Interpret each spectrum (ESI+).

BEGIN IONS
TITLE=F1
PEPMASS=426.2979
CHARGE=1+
426.2994 17 C20H45NO6P+ precursor
394.2246 5
383.3044 5
383.2555 100 C18H40O6P+ loss of C2H5N
285.2783 13 C18H37O2+ loss of C2H8NO4P
241.2535 3
173.0212 24 C3H10O6P+
167.1076 4 C10H15O2+
155.0103 4
142.0263 23 C2H9NO4P+
127.1482 3
125.1326 5 C9H17+
124.0159 9 C2H7NO3P+
113.1325 4 C8H17+
111.1169 7 C8H15+
107.0857 3
99.1167 4 C7H15+
98.9841 42 H4O4P+
97.1012 14 C7H13+
85.1013 42 C6H13+
83.0858 9 C6H11+
75.0443 79 C3H7O2+
END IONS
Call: A weak lead: LPE O-15:0, C20H44NO6P, [M+H]+. (p = 0.65). Eluted at 9.9 min.

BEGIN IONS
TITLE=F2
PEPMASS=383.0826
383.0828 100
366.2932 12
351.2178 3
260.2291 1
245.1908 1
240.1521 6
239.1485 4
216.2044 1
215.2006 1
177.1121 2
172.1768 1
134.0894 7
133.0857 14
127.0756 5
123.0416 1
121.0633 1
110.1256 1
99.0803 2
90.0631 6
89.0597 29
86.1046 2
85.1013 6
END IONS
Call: Small ions: 133.0857 C6H13O3+, 127.0756 C7H11O2+, 99.0803 C6H11O+, 89.0597 C4H9O2+, 85.1013 C6H13+. Eluted at 10.1 min.

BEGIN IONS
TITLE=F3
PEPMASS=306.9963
306.9969 58 C14H12BrO3+ precursor
289.2151 19
271.2059 12
247.1677 5
233.1533 7
229.1948 6
228.9495 100 C8H6BrO3+ loss of C6H6
163.1116 6
133.1014 6
131.0854 10 C10H11+ loss of C4HBrO3
121.1011 7
119.0857 6
109.1012 11
107.0854 9
105.0334 33 C7H5O+
97.0646 6 C6H9O+
95.0855 6
95.0492 6 C6H7O+
91.0543 8 C7H7+
90.9768 8
85.0649 6
81.0700 7 C6H9+
END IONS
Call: C14H12BrO3+; most likely C14H11BrO3 as [M+H]+. No structure assigned. This scan alone may not settle the call. (p = 0.73). Eluted at 10.2 min.
Candidates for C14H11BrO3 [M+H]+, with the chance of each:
- (5-bromo-2-hydroxy-4-methoxyphenyl)-phenylmethanone, COc1cc(O)c(C(=O)c2ccccc2)cc1Br: 15%
- (3-bromo-2-hydroxy-4-methoxyphenyl)-phenylmethanone, COc1ccc(C(=O)c2ccccc2)c(O)c1Br: 6%
- (3-bromo-2-hydroxy-5-methoxyphenyl)-phenylmethanone, COc1cc(Br)c(O)c(C(=O)c2ccccc2)c1: 4%
- (5-bromo-2-hydroxy-3-methoxyphenyl)-phenylmethanone, COc1cc(Br)cc(C(=O)c2ccccc2)c1O: 4%
- (3-bromo-4-hydroxy-5-methoxyphenyl)-phenylmethanone, COc1cc(C(=O)c2ccccc2)cc(Br)c1O: 4%
- something else: 67%

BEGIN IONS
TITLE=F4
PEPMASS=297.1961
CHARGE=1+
297.1959 32 C19H25N2O+ precursor
279.2317 23
265.1799 6
256.2631 3
241.1337 42 C15H17N2O+ (piece *NC(=O)N(Cc1ccccc1)Cc1ccccc1)
198.1276 38 C14H16N+ (piece *N(Cc1ccccc1)Cc1ccccc1)
181.1008 11 C14H13+ loss of C5H12N2O
163.0866 4 C9H11N2O+ loss of C10H14
135.1168 5 C10H15+ loss of C9H10N2O
123.1169 3
121.1014 7 C9H13+ loss of C10H12N2O
120.0809 16 C8H10N+ loss of C11H15NO
111.0804 4 C7H11O+ loss of C12H14N2
109.1010 13 C8H13+ loss of C11H12N2O
107.0857 5 C8H11+ loss of C11H14N2O
106.0652 5 C7H8N+ loss of C12H17NO
95.0855 13 C7H11+
95.0491 5 C6H7O+
93.0698 5 C7H9+ (piece *Cc1ccccc1)
91.0542 100 C7H7+ benzyl/tropylium
83.0858 6 C6H11+
81.0702 12 C6H9+
END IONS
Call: Likely 1,1-dibenzyl-3-tert-butylurea, CC(C)(C)NC(=O)N(Cc1ccccc1)Cc1ccccc1 (C19H24N2O, [M+H]+). Likely class: Benzene and substituted derivatives. (p = 0.74). Eluted at 10.2 min.
Candidates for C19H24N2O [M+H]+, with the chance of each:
- 1,1-dibenzyl-3-tert-butylurea, CC(C)(C)NC(=O)N(Cc1ccccc1)Cc1ccccc1: 74%
- something else: 26%

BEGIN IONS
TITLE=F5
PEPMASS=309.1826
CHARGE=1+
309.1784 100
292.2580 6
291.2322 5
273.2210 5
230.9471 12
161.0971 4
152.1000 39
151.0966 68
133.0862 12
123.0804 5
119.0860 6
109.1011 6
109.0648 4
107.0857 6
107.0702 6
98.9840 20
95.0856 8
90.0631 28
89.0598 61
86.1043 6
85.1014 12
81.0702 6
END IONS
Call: Small ions: 151.0966 C6H15O4+, 133.0862 C6H13O3+, 123.0804 C8H11O+, 119.0860 C9H11+, 109.1011 C8H13+, 109.0648 C7H9O+, 107.0857 C8H11+, 107.0702 C4H11O3+, 95.0856 C7H11+, 89.0598 C4H9O2+, 85.1014 C6H13+, 81.0702 C6H9+. Eluted at 10.3 min.

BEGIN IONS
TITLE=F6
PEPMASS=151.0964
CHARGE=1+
151.0974 9 C6H15O4+ precursor
134.0708 10
131.9742 12
130.0861 3
128.0195 4
123.0919 3
113.9637 17
110.0714 4
110.0603 4
110.0202 8
109.1015 4
109.0763 6
107.0856 3
107.0703 3
105.0698 4
99.0134 3
95.0856 5
93.0701 3
93.0448 6
89.0598 100 C4H9O2+ loss of C2H6O2
87.0041 45
77.9989 4
END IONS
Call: [M+H]+ of C6H14O4; best candidate, uncertain: Triethylene glycol, OCCOCCOCCO. (p = 0.67). Eluted at 10.4 min.
Candidates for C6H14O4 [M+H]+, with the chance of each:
- Triethylene glycol, OCCOCCOCCO: 67%
- something else: 33%

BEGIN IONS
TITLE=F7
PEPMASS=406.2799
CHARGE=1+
389.1108 38
378.4496 4
335.2932 11
317.2841 6
259.1529 10
251.0069 100
228.1953 8 C13H26NO2+ loss of C7H14O5
185.0809 22 C9H13O4+
183.1015 7 C10H15O3+
172.0881 11 C12H12O+•
171.0800 4 C12H11O+
137.0960 55 C9H13O+
135.1164 6 C10H15+
129.0188 20 C5H5O4+
117.0704 4 C9H9+
109.1012 18 C8H13+
107.0854 10 C8H11+
97.1013 6 C7H13+
95.0856 20 C7H11+
93.0700 5 C7H9+
83.0856 7 C6H11+
81.0702 16 C6H9+
END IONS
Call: C20H40NO7+; most likely C20H36O7 as [M+NH4]+. No structure assigned. (p = 0.86). Eluted at 10.6 min.
Candidates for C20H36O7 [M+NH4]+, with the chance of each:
- CCCCCCOC(=O)CC(O)(CC(=O)OCCCC)C(=O)OCCCC (in silico): 12%
- CCCCCCOC(=O)C(O)(CC(=O)OCCCC)CC(=O)OCCCC: 7%
- something else: 81%

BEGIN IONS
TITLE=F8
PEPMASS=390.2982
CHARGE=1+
390.2983 100 C22H41NNaO3+ precursor
359.2451 3
341.2337 2
327.2169 2
309.2062 3
213.1845 5 C13H25O2+ loss of C9H16NNaO
181.1586 6 C12H21O+
163.1481 9 C12H19+
161.0809 32
147.0652 7
143.0703 21 C7H11O3+
129.0547 24 C6H9O3+
121.1012 2 C9H13+
115.0754 23 C6H11O2+
111.0441 42 C6H7O2+
107.0856 2 C8H11+
101.0598 8 C5H9O2+
97.0648 6 C6H9O+
95.0857 3 C7H11+
85.0650 2 C5H9O+
83.0493 7 C5H7O+
81.0701 4 C6H9+
END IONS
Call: Ion formula probably C22H41NNaO3+. Another ion of the same compound would help confirm this. (p = 0.72). Eluted at 10.8 min.

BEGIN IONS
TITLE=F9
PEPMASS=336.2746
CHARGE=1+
319.2839 12
179.1279 25 C8H19O4+ loss of C9H19NO
179.0920 2
161.1169 2
151.0966 69 C6H15O4+ loss of C11H23NO
141.1639 15 C10H21+ loss of C7H17NO5
133.0860 9
121.0862 6 C5H13O3+
117.0910 28 C6H13O2+
117.0547 11 C5H9O3+
109.1014 2
107.0704 6 C4H11O3+
103.0754 20 C5H11O2+
100.0756 3
99.1169 14 C7H15+
97.1013 4
95.0854 3
89.0598 60
85.1013 100 C6H13+
83.0857 7 C6H11+
81.0699 3
END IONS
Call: C17H38NO5+; most likely C17H34O5 as [M+NH4]+. No structure assigned. (p = 0.85). Eluted at 10.9 min.

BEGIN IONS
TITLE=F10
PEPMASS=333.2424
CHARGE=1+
333.2441 36 C21H33O3+ precursor
315.2327 31 C21H31O2+ loss of H2O
301.2166 11 C20H29O2+ loss of CH4O
273.2216 100 C19H29O+ loss of C2H4O2
255.2112 69 C19H27+ loss of C2H6O3
245.2261 10 C18H29+ loss of C3H4O3
241.2720 14
231.2121 8
229.1953 10 C17H25+ loss of C4H8O3
199.1484 13 C15H19+ loss of C6H14O3
171.1171 8 C13H15+ loss of C8H18O3
151.0966 31
147.1169 58 C11H15+ loss of C10H18O3
133.0860 11
119.0857 10 C9H11+
109.1013 12 C8H13+
105.0701 13 C8H9+
95.0857 7 C7H11+
92.0579 9
91.0542 16 C7H7+
89.0598 46
85.1013 34 C6H13+
END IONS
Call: C21H33O3+; most likely C21H32O3 as [M+H]+. No structure assigned. (p = 0.85). Eluted at 10.9 min.

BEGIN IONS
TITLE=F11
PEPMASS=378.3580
346.2753 6
333.3008 16 C19H41O4+ loss of C2H7N
332.2927 12
257.2470 7
239.8549 5
195.1228 5
193.1434 23 C9H21O4+ loss of C12H27N
179.0914 6
151.0966 9 C6H15O4+
141.1639 15 C10H21+
137.0961 8 C9H13O+
133.0863 8
119.0861 5 C9H11+
117.0910 41 C6H13O2+
115.0754 10 C6H11O2+
111.1173 5 C8H15+
99.1170 10 C7H15+
97.0652 5 C6H9O+
89.0596 23
86.1047 11
85.1013 100 C6H13+
83.0856 12 C6H11+
END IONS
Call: Ion formula probably C21H48NO4+. (p = 0.65). Eluted at 11.1 min.
Candidates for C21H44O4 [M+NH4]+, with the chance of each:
- 1-[2-[2-(2-propoxyethoxy)ethoxy]ethoxy]dodecane, CCCCCCCCCCCCOCCOCCOCCOCCC: 17%
- something else: 83%

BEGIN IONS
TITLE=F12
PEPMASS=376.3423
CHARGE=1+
247.1535 11
215.1281 100
199.1335 28 C11H19O3+ loss of C10H27NO
193.1441 13 C9H21O4+ loss of C12H25N
175.1329 16 C9H19O3+
173.1179 39 C9H17O3+
172.1328 9 C9H18NO2+
159.1016 87 C8H15O3+
157.1226 37 C9H17O2+
143.1065 19 C8H15O2+
141.0910 34 C8H13O2+
125.0962 59 C8H13O+
123.0804 10 C8H11O+
117.0912 28 C6H13O2+
103.0390 20 C4H7O3+
97.1010 33 C7H13+
97.0647 10 C6H9O+
95.0856 80 C7H11+
85.1013 74 C6H13+
83.0857 11 C6H11+
81.0701 11 C6H9+
75.0443 53 C3H7O2+
END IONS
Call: Ion formula probably C21H46NO4+. (p = 0.55). Eluted at 11.2 min.

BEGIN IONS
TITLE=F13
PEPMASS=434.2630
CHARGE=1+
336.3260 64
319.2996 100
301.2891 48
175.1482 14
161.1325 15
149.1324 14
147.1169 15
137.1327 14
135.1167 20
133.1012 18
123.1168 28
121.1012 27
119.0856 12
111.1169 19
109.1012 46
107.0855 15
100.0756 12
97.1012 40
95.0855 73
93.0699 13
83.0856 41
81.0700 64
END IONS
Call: Small ions: 161.1325 C12H17+, 149.1324 C11H17+, 147.1169 C11H15+, 137.1327 C10H17+, 135.1167 C10H15+, 133.1012 C10H13+, 123.1168 C9H15+, 121.1012 C9H13+, 119.0856 C9H11+, 111.1169 C8H15+, 109.1012 C8H13+, 107.0855 C8H11+, 100.0756 C5H10NO+, 97.1012 C7H13+, 95.0855 C7H11+, 93.0699 C7H9+, 83.0856 C6H11+, 81.0700 C6H9+. Eluted at 11.2 min.

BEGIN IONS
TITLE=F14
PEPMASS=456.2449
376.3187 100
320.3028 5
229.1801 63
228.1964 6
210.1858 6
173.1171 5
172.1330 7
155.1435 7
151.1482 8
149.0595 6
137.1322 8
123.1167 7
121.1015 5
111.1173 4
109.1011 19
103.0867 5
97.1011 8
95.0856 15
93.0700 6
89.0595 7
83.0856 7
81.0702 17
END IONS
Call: Small ions: 173.1171 C9H17O3+, 172.1330 C9H18NO2+, 155.1435 C10H19O+, 151.1482 C11H19+, 137.1322 C10H17+, 123.1167 C9H15+, 121.1015 C9H13+, 109.1011 C8H13+, 97.1011 C7H13+, 95.0856 C7H11+, 93.0700 C7H9+, 89.0595 C4H9O2+, 83.0856 C6H11+, 81.0702 C6H9+. Eluted at 11.2 min.

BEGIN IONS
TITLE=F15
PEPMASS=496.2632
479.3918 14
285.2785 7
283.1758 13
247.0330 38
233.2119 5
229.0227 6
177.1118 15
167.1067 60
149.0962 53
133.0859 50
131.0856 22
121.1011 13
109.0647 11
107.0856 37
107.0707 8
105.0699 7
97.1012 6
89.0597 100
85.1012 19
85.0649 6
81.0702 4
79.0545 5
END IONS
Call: Small ions: 149.0962 C10H13O+, 133.0859 C6H13O3+, 131.0856 C10H11+, 121.1011 C9H13+, 109.0647 C7H9O+, 107.0856 C8H11+, 107.0707 C4H11O3+, 105.0699 C8H9+, 97.1012 C7H13+, 89.0597 C4H9O2+, 85.1012 C6H13+, 85.0649 C5H9O+, 79.0545 C6H7+. Eluted at 11.4 min.

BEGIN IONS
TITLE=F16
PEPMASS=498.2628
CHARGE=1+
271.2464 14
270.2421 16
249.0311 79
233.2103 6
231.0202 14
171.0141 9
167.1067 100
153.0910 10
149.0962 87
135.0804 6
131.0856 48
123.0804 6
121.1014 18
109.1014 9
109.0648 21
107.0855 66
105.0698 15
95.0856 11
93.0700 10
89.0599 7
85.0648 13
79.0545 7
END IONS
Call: Small ions: 149.0962 C10H13O+, 135.0804 C9H11O+, 131.0856 C10H11+, 123.0804 C8H11O+, 121.1014 C9H13+, 109.1014 C8H13+, 109.0648 C7H9O+, 107.0855 C8H11+, 105.0698 C8H9+, 95.0856 C7H11+, 93.0700 C7H9+, 89.0599 C4H9O2+, 85.0648 C5H9O+, 79.0545 C6H7+. Ranked ion formulas (unconfirmed): C25H41NO7P+ (score 0.16, explains 93%). Eluted at 11.4 min.

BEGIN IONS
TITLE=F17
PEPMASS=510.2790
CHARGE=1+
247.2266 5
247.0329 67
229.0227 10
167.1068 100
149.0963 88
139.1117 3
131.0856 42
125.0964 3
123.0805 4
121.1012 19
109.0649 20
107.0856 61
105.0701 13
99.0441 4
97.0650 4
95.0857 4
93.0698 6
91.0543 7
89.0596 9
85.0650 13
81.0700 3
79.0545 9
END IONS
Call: Small ions: 149.0963 C10H13O+, 131.0856 C10H11+, 121.1012 C9H13+, 109.0649 C7H9O+, 107.0856 C8H11+, 105.0701 C8H9+, 93.0698 C7H9+, 91.0543 C7H7+, 89.0596 C4H9O2+, 85.0650 C5H9O+, 79.0545 C6H7+. Eluted at 11.6 min.

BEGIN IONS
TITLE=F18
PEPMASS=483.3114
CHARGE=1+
483.3107 100 C25H48NaO5S+ precursor
458.2052 8
415.2809 14
397.2762 74
394.2248 7
390.8028 7
347.2924 11 C21H40NaO2+ loss of C4H8O3S
324.1502 7
220.1785 14
159.0087 96
115.0424 7
END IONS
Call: Ion formula probably C25H48NaO5S+. (p = 0.78). Eluted at 12.1 min.

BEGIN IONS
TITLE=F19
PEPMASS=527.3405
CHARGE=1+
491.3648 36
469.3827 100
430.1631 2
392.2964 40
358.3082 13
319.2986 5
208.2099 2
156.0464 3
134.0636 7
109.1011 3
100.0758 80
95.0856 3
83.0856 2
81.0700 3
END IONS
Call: Neutral losses: HCl to 491.3648. Small ions: 100.0758 C5H10NO+. Eluted at 12.3 min.

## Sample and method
Source given for the study: environmental samples
MS platform: Q Exactive
Study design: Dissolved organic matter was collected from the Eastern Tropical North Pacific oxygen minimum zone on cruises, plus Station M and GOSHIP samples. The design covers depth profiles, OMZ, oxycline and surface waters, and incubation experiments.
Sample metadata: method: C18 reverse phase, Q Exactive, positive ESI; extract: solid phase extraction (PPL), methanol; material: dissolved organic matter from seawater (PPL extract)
Dataset: Lab ETNP 2017 and 2018
Repository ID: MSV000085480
